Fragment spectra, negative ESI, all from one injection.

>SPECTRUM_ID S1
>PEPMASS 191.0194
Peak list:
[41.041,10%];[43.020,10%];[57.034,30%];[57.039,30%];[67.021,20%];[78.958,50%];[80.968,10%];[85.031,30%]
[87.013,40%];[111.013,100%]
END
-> Small ions: 57.034 C3H5O-, 43.020 C2H3O-. Eluted at 446 s.

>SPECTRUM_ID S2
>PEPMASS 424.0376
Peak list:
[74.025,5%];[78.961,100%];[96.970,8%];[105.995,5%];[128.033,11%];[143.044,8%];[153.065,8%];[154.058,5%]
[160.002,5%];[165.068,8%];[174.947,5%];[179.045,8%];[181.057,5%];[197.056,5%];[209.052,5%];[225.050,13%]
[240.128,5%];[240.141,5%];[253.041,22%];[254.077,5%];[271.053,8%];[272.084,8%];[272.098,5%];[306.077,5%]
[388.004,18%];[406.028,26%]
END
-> Neutral losses: H2O to 406.028. Small ions: 74.025 C2H4NO2-. Eluted at 446 s.

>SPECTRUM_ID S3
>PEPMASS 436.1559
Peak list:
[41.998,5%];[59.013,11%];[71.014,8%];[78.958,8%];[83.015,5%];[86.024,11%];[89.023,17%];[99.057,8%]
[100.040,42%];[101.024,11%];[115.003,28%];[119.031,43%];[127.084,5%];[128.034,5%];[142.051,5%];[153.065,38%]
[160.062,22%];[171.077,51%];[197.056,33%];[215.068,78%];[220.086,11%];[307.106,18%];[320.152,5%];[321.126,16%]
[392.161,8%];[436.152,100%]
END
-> Likely formula C16H27N3O11 ([M-H]-, ion C16H26N3O11-). A better scan would help confirm this. Eluted at 446 s.
Peak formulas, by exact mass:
m/z 41.998 CNO-
m/z 71.014 C3H3O2-
m/z 86.024 C3H4NO2-
m/z 89.023 C3H5O3-
m/z 99.057 C4H7N2O-
m/z 100.040 C4H6NO2-
m/z 101.024 C4H5O3-
m/z 115.003 C4H3O4-
m/z 128.034 C5H6NO3-
m/z 142.051 C6H8NO3-
m/z 153.065 C7H9N2O2-
m/z 160.062 C6H10NO4-
m/z 171.077 C7H11N2O3-
m/z 197.056 C8H9N2O4-
m/z 215.068 C8H11N2O5-
m/z 220.086 C14H10N3-
m/z 436.152 C16H26N3O11- precursor

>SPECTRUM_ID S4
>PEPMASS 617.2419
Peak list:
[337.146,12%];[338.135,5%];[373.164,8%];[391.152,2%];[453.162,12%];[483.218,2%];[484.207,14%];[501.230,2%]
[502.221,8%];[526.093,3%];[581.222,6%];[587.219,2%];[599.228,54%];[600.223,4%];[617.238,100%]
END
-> Neutral losses: H2O to 599.228, 2 H2O to 581.222. Eluted at 446 s.

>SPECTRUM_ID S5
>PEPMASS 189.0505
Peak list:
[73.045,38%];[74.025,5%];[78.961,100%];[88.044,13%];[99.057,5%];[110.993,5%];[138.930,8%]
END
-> The ion is C6H9N2O5-. Much of the strong signal is not assigned to this ion. Eluted at 446 s.

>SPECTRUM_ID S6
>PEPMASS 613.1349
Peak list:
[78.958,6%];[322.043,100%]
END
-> Likely CMP-N-acetyl-beta-neuraminate, CC(=O)NC1C(O)CC(OP(=O)(O)OCC2OC(n3ccc(N)nc3=O)C(O)C2O)(C(=O)O)OC1C(O)C(O)CO (C20H31N4O16P, [M-H]-). Eluted at 447 s.
Ranked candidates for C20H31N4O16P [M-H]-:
CMP-N-acetyl-beta-neuraminate, CC(=O)NC1C(O)CC(OP(=O)(O)OCC2OC(n3ccc(N)nc3=O)C(O)C2O)(C(=O)O)OC1C(O)C(O)CO: 72%
none of these: 28%
Peak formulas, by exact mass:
m/z 78.958 O3P- metaphosphate

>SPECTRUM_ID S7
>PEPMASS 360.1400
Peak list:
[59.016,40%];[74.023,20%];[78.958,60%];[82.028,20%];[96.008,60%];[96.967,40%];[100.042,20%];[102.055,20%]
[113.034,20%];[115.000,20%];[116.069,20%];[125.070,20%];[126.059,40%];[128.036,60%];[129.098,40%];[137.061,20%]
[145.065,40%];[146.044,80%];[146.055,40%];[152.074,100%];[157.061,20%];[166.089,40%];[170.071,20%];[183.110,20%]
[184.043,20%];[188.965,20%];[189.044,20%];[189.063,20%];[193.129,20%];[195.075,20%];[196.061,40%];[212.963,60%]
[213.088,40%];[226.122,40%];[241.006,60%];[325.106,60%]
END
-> Neutral losses: C8H13NO5 to 157.061. Small ions: 113.034 C4H5N2O2-, 102.055 C4H8NO2-, 74.023 C2H4NO2-. Eluted at 447 s.

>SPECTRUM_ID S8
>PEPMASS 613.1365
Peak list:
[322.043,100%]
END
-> Likely CMP-N-acetyl-beta-neuraminate, CC(=O)NC1C(O)CC(OP(=O)(O)OCC2OC(n3ccc(N)nc3=O)C(O)C2O)(C(=O)O)OC1C(O)C(O)CO (C20H31N4O16P, [M-H]-). Likely class: Pyrimidine nucleotides. Eluted at 447 s.
Ranked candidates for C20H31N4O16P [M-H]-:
CMP-N-acetyl-beta-neuraminate, CC(=O)NC1C(O)CC(OP(=O)(O)OCC2OC(n3ccc(N)nc3=O)C(O)C2O)(C(=O)O)OC1C(O)C(O)CO: 75%
none of these: 25%

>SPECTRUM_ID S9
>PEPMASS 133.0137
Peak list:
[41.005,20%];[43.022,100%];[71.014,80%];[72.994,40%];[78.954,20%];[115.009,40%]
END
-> The ion is C4H5O5-. Much of the strong signal is not assigned to this ion. Eluted at 448 s.

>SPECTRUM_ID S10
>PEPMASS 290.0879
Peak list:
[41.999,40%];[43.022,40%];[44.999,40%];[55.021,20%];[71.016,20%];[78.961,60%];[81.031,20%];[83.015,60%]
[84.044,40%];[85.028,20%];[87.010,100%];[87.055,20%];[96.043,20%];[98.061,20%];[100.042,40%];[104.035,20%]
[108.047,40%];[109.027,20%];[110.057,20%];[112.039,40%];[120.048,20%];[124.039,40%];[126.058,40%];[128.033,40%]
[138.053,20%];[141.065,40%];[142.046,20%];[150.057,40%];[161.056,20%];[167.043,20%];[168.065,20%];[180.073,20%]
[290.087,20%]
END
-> Tentative composition C11H16NO8-. Eluted at 448 s.

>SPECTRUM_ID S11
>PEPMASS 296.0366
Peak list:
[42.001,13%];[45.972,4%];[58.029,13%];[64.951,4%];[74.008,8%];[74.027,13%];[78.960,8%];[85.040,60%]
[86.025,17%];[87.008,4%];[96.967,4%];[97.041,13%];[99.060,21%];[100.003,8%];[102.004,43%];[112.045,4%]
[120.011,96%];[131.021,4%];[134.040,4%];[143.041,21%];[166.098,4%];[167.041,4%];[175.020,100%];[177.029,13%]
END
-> The ion is C8H14N3O5S2-. Eluted at 448 s.
Peak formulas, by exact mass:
m/z 58.029 C2H4NO-
m/z 64.951 HS2-
m/z 85.040 C3H5N2O-
m/z 86.025 C3H4NO2-
m/z 87.008 C3H3O3-
m/z 97.041 C4H5N2O-
m/z 100.003 C3H2NO3-
m/z 120.011 C3H6NO2S-
m/z 134.040 C3H8N3OS-
m/z 177.029 C8H5N2O3-

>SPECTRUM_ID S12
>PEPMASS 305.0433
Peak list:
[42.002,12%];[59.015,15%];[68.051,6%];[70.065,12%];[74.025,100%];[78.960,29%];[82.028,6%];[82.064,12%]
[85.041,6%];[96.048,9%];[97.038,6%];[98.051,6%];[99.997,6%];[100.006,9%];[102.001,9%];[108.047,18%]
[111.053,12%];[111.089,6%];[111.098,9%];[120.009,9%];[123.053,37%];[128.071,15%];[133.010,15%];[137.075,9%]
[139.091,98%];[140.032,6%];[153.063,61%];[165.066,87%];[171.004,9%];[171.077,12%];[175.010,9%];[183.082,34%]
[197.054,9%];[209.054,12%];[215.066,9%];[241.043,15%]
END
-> Tentative composition C10H13N2O7S-. Eluted at 448 s.
Peak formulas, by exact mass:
m/z 59.015 C2H3O2-
m/z 68.051 C4H6N-
m/z 70.065 C4H8N-
m/z 74.025 C2H4NO2-
m/z 82.028 C4H4NO-
m/z 85.041 C3H5N2O-
m/z 102.001 C3H4NOS-
m/z 128.071 C6H10NO2-
m/z 133.010 C8H5S-
m/z 165.066 C8H9N2O2-
m/z 171.004 C5H3N2O5-
m/z 171.077 C7H11N2O3-
m/z 209.054 C9H9N2O4- loss of CH4O3S
m/z 215.066 C8H11N2O5- loss of C2H2O2S

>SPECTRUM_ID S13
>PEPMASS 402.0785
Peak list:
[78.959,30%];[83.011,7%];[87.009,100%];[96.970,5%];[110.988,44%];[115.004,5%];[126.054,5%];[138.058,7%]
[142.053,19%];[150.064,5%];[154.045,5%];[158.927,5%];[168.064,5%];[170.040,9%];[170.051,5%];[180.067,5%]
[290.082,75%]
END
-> Tentative composition C12H21NO12P-. Eluted at 448 s.
Peak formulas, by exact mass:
m/z 78.959 O3P-
m/z 87.009 C3H3O3-
m/z 96.970 H2O4P-
m/z 115.004 C4H3O4-
m/z 126.054 C6H8NO2-
m/z 180.067 C9H10NO3-

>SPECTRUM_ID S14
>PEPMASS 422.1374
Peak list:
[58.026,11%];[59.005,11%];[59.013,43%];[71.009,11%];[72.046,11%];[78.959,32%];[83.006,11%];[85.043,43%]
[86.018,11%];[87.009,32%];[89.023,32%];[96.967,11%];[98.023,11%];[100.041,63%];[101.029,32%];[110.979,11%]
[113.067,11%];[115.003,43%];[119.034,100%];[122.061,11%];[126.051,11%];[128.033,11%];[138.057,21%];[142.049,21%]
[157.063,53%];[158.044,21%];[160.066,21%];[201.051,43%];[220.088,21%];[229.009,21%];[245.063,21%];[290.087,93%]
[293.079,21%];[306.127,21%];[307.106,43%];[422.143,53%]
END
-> Small ions: 115.003 C4H3O4-, 100.041 C4H6NO2-, 89.023 C3H5O3-, 87.009 C3H3O3-, 72.046 C3H6NO-, 59.013 C2H3O2-. Eluted at 448 s.

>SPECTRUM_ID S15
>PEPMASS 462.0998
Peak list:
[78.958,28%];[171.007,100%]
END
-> Likely formula C14H26NO14P ([M-H]-, ion C14H25NO14P-). Eluted at 448 s.
Ranked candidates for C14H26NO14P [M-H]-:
CC(=O)NC1C(O)CC(OP(=O)(O)OCC(O)CO)(C(=O)O)OC1C(O)C(O)CO (in silico): 17%
none of these: 83%
Peak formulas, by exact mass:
m/z 78.958 O3P-

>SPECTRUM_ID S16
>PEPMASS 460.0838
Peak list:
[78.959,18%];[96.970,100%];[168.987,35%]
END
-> Tentative composition C14H23NO14P-. Eluted at 449 s.
Peak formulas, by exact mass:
m/z 78.959 O3P-
m/z 96.970 H2O4P-

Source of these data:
Organism or sample type: Homo sapiens
Mass spectrometer: ABI Sciex 6600 TripleTOF
Preparation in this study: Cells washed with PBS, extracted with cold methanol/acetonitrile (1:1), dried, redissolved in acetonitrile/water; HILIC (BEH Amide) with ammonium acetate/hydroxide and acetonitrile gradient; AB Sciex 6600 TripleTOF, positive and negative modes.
Genotype: circLARP2 knockout
Strain: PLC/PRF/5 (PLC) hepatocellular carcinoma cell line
Material: Cultured cells
Run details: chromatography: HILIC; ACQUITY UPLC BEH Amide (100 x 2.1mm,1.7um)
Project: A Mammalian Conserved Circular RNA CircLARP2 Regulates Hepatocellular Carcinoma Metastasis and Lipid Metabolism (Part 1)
